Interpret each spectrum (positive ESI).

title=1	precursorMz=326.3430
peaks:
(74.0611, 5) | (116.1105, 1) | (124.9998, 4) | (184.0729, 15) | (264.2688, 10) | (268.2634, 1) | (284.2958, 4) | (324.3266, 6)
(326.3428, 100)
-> Precursor loses C3H6 to 284.2958. Small ions: 74.0611 C3H8NO+. Observed at 9.8 min.

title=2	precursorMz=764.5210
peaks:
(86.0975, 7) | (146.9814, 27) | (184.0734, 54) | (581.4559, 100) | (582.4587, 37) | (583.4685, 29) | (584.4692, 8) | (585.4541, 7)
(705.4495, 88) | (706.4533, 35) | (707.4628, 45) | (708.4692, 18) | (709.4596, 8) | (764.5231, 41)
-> Ion formula probably C41H76NNaO8P+. Observed at 9.5 min.
Fragment ions: 86.0975 C5H12N+ | 146.9814 C2H5NaO4P+ | 705.4495 C38H67NaO8P+ (loss of C3H9N) | 707.4628 C38H69NaO8P+ (loss of C3H7N) | 764.5231 C41H76NNaO8P+ precursor

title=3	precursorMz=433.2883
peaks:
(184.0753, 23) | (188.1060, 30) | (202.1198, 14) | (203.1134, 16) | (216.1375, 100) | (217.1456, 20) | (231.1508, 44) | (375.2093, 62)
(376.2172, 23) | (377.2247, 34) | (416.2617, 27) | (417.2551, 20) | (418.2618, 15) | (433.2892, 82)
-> Precursor loses NH3 to 416.2617, C4H8 to 377.2247. Observed at 9.3 min.

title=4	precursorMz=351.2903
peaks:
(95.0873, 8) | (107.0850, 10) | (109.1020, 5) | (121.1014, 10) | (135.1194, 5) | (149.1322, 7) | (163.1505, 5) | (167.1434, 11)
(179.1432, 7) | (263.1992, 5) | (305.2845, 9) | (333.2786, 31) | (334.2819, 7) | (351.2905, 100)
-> [M+H]+ of C22H38O3; a weak lead is 3,4-Dimethyl-5-pentyl-2-furanundecanoic acid, CCCCCc1oc(CCCCCCCCCCC(=O)O)c(C)c1C or something close to it. (p = 0.52). Observed at 9.2 min.
Chance of each structure for C22H38O3 [M+H]+: 3,4-Dimethyl-5-pentyl-2-furanundecanoic acid, CCCCCc1oc(CCCCCCCCCCC(=O)O)c(C)c1C (41%) | 11-(5-hexyl-4-methylfuran-2-yl)undecanoic acid, CCCCCCc1oc(CCCCCCCCCCC(=O)O)cc1C (4%) | something else (55%)
Fragment ions: 107.0850 C8H11+ | 109.1020 C8H13+ | 121.1014 C9H13+ | 149.1322 C11H17+ | 167.1434 C11H19O+ (loss of C11H20O2) | 179.1432 C12H19O+ (loss of C10H20O2) | 263.1992 C17H27O2+ (loss of C5H12O) | 305.2845 C21H37O+ (loss of CH2O2) | 333.2786 C22H37O2+ (loss of H2O) | 351.2905 C22H39O3+ precursor

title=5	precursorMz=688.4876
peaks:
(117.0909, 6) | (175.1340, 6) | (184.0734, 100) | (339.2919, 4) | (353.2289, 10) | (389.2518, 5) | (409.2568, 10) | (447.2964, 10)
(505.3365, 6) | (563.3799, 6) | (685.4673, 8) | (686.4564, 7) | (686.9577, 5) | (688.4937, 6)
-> Ion formula probably C37H71NO8P+. This scan alone may not settle the call. (p = 0.69). Observed at 9.5 min.
Fragment ions: 117.0909 C6H13O2+ | 175.1340 C9H19O3+ | 353.2289 C27H29+ | 688.4937 C37H71NO8P+ precursor

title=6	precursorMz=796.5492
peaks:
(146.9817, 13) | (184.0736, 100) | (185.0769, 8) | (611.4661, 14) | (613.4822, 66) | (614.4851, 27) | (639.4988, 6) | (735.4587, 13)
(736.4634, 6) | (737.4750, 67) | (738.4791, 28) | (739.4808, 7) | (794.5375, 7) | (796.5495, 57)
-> Ion formula probably C42H80NNaO9P+. (p = 0.64). Observed at 9.6 min.
Fragment ions: 146.9817 C2H5NaO4P+ | 737.4750 C39H71NaO9P+ (loss of C3H9N) | 796.5495 C42H80NNaO9P+ precursor

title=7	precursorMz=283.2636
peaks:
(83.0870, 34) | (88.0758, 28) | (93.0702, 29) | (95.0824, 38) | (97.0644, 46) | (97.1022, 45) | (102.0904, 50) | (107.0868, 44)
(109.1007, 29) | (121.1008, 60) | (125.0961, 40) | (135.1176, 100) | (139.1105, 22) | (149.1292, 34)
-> The ion is C18H35O2+. This scan alone may not settle the call. Observed at 9.1 min.

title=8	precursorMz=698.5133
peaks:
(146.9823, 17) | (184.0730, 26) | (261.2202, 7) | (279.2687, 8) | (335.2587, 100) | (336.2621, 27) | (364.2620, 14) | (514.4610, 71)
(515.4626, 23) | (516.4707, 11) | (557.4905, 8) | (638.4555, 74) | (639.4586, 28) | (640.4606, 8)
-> The ion is C39H73NO7P+. Class: Glycerophospholipids. This scan alone may not settle the call. (p = 0.95). Observed at 9.7 min.
Fragment ions: 261.2202 C18H29O+ | 279.2687 C19H35O+ | 335.2587 C21H35O3+ | 514.4610 C34H60NO2+ (loss of C5H13O5P) | 557.4905 C37H65O3+ (loss of C2H8NO4P) | 638.4555 C36H65NO6P+ (loss of C3H8O)

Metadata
Source given for the study: food metagenome
Mass spectrometer: maXis
Setting: solid material, frozen
Method: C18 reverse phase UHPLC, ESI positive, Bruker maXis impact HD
Material: Trout_raw
Extract: ethanol-water (19:1)
Dataset: GFOP - Food - Beverage - Data set 1
Keywords: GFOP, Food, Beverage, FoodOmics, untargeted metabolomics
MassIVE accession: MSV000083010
